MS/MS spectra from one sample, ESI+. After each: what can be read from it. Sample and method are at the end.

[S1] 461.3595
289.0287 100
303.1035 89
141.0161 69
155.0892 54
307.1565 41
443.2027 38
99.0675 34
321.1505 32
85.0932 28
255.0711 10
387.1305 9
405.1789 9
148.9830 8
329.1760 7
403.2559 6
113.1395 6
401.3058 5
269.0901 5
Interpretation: Composition C29H49O4+; not identified further. A better scan would help confirm this. Much of the strong signal is not assigned to this ion. Observed at 5369 s.

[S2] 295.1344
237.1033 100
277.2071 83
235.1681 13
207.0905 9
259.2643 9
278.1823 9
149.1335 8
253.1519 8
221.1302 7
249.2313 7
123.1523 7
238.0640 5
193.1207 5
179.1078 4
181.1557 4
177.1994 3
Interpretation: Reads as siloxane background ion. A better scan would help confirm this. Observed at 5369 s.

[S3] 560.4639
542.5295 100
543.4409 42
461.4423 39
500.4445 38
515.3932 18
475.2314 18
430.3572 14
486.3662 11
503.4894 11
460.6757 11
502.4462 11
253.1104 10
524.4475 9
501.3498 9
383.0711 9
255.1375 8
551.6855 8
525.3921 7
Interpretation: Best ion formula, uncertain: C35H62NO4+. A better scan would help confirm this. Observed at 5373 s.

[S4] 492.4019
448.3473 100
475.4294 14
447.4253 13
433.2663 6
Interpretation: Best ion formula, uncertain: C30H54NO4+. A better scan would help confirm this. Much of the strong signal is not assigned to this ion. Observed at 5376 s.

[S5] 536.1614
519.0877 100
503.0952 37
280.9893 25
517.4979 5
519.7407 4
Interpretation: Reads as siloxane background ion. A better scan would help confirm this. Observed at 5377 s.

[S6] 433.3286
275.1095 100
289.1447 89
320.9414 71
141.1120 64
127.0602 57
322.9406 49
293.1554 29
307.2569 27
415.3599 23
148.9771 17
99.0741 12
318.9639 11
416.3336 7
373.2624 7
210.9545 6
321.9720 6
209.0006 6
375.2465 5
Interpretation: Best ion formula, uncertain: C27H45O4+. A better scan would help confirm this. Much of the strong signal is not assigned to this ion. Observed at 5394 s.

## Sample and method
Species: Mus musculus
Acquired on: LTQ Orbitrap Velos
Preparation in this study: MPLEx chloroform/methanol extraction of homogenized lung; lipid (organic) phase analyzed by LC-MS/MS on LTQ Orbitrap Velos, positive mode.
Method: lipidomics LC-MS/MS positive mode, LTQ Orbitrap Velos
Time: 2 days
Treatment: mock infection (PBS)
Material: lung
Title: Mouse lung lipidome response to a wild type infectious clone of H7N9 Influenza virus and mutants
Tags: omics, lipidomics, H7N9
Accession: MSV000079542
